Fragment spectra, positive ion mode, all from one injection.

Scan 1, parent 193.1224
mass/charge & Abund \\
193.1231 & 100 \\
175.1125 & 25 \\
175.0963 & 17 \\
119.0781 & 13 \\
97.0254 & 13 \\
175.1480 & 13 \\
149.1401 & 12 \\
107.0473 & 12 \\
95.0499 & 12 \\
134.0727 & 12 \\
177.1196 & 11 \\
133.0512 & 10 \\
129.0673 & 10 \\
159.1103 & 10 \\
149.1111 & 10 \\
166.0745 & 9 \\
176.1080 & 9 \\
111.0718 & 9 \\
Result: Best ion formula, uncertain: C12H17O2+. Elutes at 4.4 min.

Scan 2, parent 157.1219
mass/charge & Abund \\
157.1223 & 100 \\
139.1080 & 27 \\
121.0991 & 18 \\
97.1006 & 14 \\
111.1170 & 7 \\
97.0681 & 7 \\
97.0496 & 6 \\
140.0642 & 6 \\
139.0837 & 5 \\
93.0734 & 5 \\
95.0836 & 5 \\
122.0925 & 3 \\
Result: The ion is C9H17O2+. This scan alone may not settle the call. Elutes at 4.4 min.

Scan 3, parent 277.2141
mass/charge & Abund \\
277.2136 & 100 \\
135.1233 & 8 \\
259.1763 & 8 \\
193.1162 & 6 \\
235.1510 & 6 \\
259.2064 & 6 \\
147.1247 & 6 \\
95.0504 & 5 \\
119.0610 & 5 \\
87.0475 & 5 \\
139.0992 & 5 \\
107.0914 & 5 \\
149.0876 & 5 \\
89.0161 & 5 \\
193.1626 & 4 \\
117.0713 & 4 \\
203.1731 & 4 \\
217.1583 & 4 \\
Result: Best ion formula, uncertain: C18H29O2+. This scan alone may not settle the call. Elutes at 4.4 min.

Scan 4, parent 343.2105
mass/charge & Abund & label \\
325.1995 & 100 & C18H29O5+ loss of H2O \\
163.0747 & 90 & C10H11O2+ \\
261.1832 & 36 & C17H25O2+ loss of CH6O4 \\
343.2055 & 33 &  \\
279.1996 & 25 &  \\
307.1905 & 17 & C18H27O4+ loss of 2 H2O \\
297.2053 & 16 & C17H29O4+ loss of CH2O2 \\
164.0789 & 15 &  \\
262.1918 & 14 &  \\
309.2110 & 13 &  \\
341.2007 & 11 &  \\
326.2050 & 11 &  \\
243.1722 & 11 & C17H23O+ \\
324.2140 & 11 &  \\
341.2713 & 10 &  \\
327.1996 & 9 &  \\
249.1721 & 9 & C12H25O5+ loss of C6H6O \\
184.1333 & 9 &  \\
Result: Best ion formula, uncertain: C18H31O6+. This scan alone may not settle the call. Confidence 0.83. Elutes at 4.4 min.

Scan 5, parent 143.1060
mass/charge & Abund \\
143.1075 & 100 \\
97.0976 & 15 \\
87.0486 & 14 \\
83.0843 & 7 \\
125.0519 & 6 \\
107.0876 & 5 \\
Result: C8H15O2+; most likely C8H14O2 as [M+H]+. No structure assigned. Elutes at 4.4 min.

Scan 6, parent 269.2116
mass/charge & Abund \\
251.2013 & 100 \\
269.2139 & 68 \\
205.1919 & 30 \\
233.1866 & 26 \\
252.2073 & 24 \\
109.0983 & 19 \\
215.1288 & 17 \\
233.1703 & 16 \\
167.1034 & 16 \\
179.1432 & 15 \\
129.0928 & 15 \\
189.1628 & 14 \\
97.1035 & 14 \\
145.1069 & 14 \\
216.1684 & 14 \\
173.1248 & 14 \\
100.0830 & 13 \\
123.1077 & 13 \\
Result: Best ion formula, uncertain: C16H29O3+. Much of the strong signal is not assigned to this ion. Elutes at 4.5 min.

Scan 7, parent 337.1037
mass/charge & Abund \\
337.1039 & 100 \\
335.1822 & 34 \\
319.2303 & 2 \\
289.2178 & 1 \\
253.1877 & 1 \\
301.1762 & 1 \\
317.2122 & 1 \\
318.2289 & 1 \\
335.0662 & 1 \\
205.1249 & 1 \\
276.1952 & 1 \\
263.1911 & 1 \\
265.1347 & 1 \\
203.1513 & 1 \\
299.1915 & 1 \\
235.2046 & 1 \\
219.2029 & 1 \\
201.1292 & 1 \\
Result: Best ion formula, uncertain: C18H18NaO5+. This ion alone may not settle the call. Elutes at 4.5 min.

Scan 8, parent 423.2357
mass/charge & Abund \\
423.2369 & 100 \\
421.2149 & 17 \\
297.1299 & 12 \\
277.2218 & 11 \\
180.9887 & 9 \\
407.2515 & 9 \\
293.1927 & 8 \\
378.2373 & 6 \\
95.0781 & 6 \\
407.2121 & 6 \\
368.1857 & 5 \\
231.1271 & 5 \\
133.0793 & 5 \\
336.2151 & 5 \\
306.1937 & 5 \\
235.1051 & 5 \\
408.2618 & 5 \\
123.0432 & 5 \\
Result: Best ion formula, uncertain: C21H36NaO7+. This ion alone may not settle the call. Elutes at 4.5 min.

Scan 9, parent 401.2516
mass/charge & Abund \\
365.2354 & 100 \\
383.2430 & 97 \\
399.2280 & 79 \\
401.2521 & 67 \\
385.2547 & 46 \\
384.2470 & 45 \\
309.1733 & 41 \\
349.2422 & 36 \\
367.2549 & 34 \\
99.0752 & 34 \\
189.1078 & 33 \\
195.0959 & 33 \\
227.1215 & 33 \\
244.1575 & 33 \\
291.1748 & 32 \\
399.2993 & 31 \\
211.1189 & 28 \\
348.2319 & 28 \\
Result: Best ion formula, uncertain: C21H37O7+. This scan alone may not settle the call. Much of the strong signal is not assigned to this ion. Elutes at 4.6 min.

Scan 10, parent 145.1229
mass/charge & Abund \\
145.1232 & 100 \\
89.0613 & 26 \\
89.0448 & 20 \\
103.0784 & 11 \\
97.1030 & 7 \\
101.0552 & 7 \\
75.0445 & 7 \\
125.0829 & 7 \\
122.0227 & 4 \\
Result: The ion is C8H17O2+. This scan alone may not settle the call. Elutes at 4.6 min.

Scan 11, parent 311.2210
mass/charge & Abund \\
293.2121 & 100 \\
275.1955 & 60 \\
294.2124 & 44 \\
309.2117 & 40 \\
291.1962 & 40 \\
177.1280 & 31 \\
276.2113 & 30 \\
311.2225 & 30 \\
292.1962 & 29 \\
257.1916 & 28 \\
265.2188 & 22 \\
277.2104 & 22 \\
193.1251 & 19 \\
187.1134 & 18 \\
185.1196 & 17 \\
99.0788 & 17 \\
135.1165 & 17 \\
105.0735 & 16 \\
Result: The ion is C18H31O4+. Elutes at 4.7 min.

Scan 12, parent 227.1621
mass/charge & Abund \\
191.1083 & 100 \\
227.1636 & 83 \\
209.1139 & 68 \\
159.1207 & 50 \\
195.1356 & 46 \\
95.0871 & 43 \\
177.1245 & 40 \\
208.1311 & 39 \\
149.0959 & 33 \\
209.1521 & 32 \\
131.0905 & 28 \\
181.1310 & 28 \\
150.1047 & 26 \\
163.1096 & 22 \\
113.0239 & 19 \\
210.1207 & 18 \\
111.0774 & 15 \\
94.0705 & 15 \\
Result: Best ion formula, uncertain: C13H23O3+. This scan alone may not settle the call. Much of the strong signal is not assigned to this ion. Elutes at 4.7 min.

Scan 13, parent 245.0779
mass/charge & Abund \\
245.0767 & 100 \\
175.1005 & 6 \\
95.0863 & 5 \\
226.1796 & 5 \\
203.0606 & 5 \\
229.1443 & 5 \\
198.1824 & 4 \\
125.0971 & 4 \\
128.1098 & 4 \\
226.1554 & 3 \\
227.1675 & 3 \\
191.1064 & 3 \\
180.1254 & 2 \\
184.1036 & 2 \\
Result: Best ion formula, uncertain: C12H14NaO4+. This ion alone may not settle the call. Elutes at 4.7 min.

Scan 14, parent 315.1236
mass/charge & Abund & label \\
149.0607 & 100 & C9H9O2+ \\
105.0355 & 13 &  \\
150.0612 & 11 &  \\
277.2081 & 10 &  \\
295.2242 & 8 &  \\
313.2241 & 7 &  \\
189.1186 & 6 &  \\
296.2021 & 6 &  \\
107.0842 & 5 & C8H11+ \\
149.0237 & 5 & C8H5O3+ \\
278.2097 & 4 &  \\
279.2093 & 4 &  \\
155.1063 & 4 &  \\
259.1961 & 4 &  \\
195.1555 & 4 &  \\
179.1117 & 4 &  \\
97.1062 & 4 &  \\
95.0904 & 3 &  \\
Result: Likely Diethylene glycol dibenzoate, O=C(OCCOCCOC(=O)c1ccccc1)c1ccccc1 (C18H18O5, [M+H]+). This scan alone may not settle the call. Confidence 0.87. Elutes at 4.7 min.
Possible structures for C18H18O5 [M+H]+ (probability): Diethylene glycol dibenzoate, O=C(OCCOCCOC(=O)c1ccccc1)c1ccccc1: 87% | none of these: 13%

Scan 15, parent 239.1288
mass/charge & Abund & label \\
163.0753 & 100 & C10H11O2+ loss of C3H8O2 \\
105.0345 & 44 & C7H5O+ \\
222.0992 & 30 &  \\
223.1297 & 30 &  \\
164.0753 & 23 &  \\
185.1298 & 18 &  \\
194.1246 & 18 &  \\
117.0922 & 17 & C6H13O2+ \\
221.1382 & 17 &  \\
179.1428 & 13 &  \\
221.1125 & 12 &  \\
107.0475 & 11 & C7H7O+ \\
95.0488 & 10 & C6H7O+ \\
97.0679 & 9 &  \\
190.0773 & 9 &  \\
203.1457 & 9 &  \\
193.1358 & 9 &  \\
181.1210 & 9 & C11H17O2+ loss of C2H2O2 \\
Result: C13H19O4+; most likely C13H18O4 as [M+H]+. No structure assigned. This scan alone may not settle the call. Confidence 0.83. Elutes at 4.7 min.
Possible structures for C13H18O4 [M+H]+ (probability): 1-(2-hydroxypropoxy)propan-2-yl benzoate, CC(O)COCC(C)OC(=O)c1ccccc1: 31% | 1-(1-hydroxypropan-2-yloxy)propan-2-yl benzoate, CC(CO)OCC(C)OC(=O)c1ccccc1: 7% | none of these: 62%

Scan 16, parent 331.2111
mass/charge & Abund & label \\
189.1122 & 100 & C9H17O4+ \\
313.2002 & 58 & C17H29O5+ loss of H2O \\
149.0608 & 43 & C9H9O2+ \\
165.0561 & 39 & C9H9O3+ \\
171.1015 & 15 & C9H15O3+ \\
277.2159 & 14 &  \\
190.1173 & 13 &  \\
295.2255 & 13 &  \\
314.1976 & 12 &  \\
293.2085 & 11 &  \\
165.0310 & 11 &  \\
329.1740 & 10 &  \\
150.0605 & 9 &  \\
125.0946 & 9 & C8H13O+ \\
143.1078 & 8 & C8H15O2+ \\
279.2307 & 7 &  \\
105.0310 & 7 &  \\
311.2178 & 6 &  \\
Result: Best ion formula, uncertain: C17H31O6+. This scan alone may not settle the call. Confidence 0.68. Elutes at 4.7 min.

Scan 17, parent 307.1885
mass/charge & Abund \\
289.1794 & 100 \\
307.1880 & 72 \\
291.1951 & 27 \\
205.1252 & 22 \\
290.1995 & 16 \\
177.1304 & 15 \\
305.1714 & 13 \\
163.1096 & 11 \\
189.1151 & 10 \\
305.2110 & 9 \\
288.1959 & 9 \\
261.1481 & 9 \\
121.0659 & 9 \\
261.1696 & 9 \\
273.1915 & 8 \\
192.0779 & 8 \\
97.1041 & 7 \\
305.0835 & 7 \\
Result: Best ion formula, uncertain: C18H27O4+. This scan alone may not settle the call. Elutes at 4.7 min.

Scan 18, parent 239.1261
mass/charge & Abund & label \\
163.0755 & 100 & C10H11O2+ loss of C3H8O2 \\
222.1124 & 34 &  \\
105.0343 & 29 & C7H5O+ \\
117.0920 & 25 & C6H13O2+ \\
223.1288 & 12 &  \\
164.0824 & 12 &  \\
177.0891 & 10 &  \\
221.1835 & 8 &  \\
194.1188 & 8 &  \\
203.1104 & 7 &  \\
168.0946 & 6 &  \\
124.0474 & 6 &  \\
96.0863 & 6 &  \\
105.0183 & 6 & C3H5O4+ \\
87.0500 & 5 &  \\
95.0854 & 5 & C7H11+ \\
179.0916 & 5 &  \\
106.0446 & 5 &  \\
Result: Best ion formula, uncertain: C13H19O4+. Confidence 0.59. Elutes at 4.7 min.
Possible structures for C13H18O4 [M+H]+ (probability): 1-(2-hydroxypropoxy)propan-2-yl benzoate, CC(O)COCC(C)OC(=O)c1ccccc1: 37% | 1-(1-hydroxypropan-2-yloxy)propan-2-yl benzoate, CC(CO)OCC(C)OC(=O)c1ccccc1: 4% | none of these: 59%

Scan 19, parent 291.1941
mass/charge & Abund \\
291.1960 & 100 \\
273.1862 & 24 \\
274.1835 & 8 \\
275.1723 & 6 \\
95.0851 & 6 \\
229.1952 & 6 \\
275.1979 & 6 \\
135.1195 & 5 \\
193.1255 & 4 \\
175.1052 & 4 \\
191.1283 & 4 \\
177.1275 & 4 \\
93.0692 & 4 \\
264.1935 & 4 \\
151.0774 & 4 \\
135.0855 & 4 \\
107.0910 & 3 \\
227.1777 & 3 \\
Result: The ion is C18H27O3+. Elutes at 4.8 min.

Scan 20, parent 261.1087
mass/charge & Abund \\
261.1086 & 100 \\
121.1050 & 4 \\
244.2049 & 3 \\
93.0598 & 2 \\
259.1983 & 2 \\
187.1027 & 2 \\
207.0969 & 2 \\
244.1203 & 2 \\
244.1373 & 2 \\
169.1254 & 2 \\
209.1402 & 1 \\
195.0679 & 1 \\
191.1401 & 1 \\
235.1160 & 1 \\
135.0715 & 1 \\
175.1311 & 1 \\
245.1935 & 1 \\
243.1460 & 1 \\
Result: The ion is C13H18NaO4+. This ion alone may not settle the call. Elutes at 4.8 min.

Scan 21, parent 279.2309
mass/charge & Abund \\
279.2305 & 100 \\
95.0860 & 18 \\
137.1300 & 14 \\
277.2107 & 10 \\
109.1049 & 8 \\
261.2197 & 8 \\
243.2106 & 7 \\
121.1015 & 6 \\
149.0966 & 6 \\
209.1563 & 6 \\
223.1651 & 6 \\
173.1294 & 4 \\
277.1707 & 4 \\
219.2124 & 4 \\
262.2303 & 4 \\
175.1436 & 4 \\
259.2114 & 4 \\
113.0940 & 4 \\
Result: The ion is C18H31O2+. Elutes at 4.8 min.

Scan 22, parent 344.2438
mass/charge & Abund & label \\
163.0757 & 100 & C10H11O2+ \\
309.2061 & 53 & C18H29O4+ loss of H2O + NH3 \\
291.1923 & 26 &  \\
164.0787 & 16 &  \\
105.0276 & 15 &  \\
327.2105 & 11 &  \\
189.1169 & 10 &  \\
310.2030 & 10 & C17H28NO4+ loss of CH6O \\
273.1880 & 9 & C18H25O2+ loss of H9NO3 \\
292.1958 & 8 &  \\
227.1314 & 8 &  \\
153.0981 & 7 &  \\
125.0938 & 6 &  \\
227.1712 & 5 &  \\
93.0652 & 5 &  \\
274.1900 & 5 &  \\
163.0353 & 5 &  \\
289.1741 & 5 &  \\
Result: Best ion formula, uncertain: C18H34NO5+. Confidence 0.54. Elutes at 4.8 min.

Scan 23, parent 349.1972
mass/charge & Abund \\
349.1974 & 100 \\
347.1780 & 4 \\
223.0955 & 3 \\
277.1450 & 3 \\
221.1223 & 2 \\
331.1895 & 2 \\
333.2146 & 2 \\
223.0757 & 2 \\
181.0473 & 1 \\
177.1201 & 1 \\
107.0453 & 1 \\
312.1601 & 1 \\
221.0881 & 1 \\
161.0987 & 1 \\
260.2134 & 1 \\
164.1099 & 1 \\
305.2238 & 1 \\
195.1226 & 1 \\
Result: Best ion formula, uncertain: C18H30NaO5+. This ion alone may not settle the call. Elutes at 4.8 min.

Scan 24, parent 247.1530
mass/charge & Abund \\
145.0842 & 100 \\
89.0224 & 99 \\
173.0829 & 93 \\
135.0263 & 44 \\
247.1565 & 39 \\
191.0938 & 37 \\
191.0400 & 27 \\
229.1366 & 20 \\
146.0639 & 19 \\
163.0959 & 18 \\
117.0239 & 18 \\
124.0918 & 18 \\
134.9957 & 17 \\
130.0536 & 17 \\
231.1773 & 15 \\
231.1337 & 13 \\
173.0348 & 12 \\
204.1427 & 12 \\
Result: The ion is C12H23O5+. This scan alone may not settle the call. Elutes at 4.8 min.

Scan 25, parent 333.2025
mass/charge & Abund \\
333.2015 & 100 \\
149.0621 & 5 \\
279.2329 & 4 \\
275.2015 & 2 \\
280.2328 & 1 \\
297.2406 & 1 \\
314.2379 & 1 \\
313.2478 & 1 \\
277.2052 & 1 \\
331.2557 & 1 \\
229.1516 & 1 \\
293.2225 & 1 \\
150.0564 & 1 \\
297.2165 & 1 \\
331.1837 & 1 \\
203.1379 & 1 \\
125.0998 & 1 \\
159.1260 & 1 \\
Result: Formula: undetermined. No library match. Elutes at 4.9 min.

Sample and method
Species: Homo sapiens
Instrument: maXis
Material: skin swab
Clinical group: deceased
Method: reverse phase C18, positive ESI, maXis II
Extract: 80% methanol
Treatment: decomposition of donor body outdoors
Project: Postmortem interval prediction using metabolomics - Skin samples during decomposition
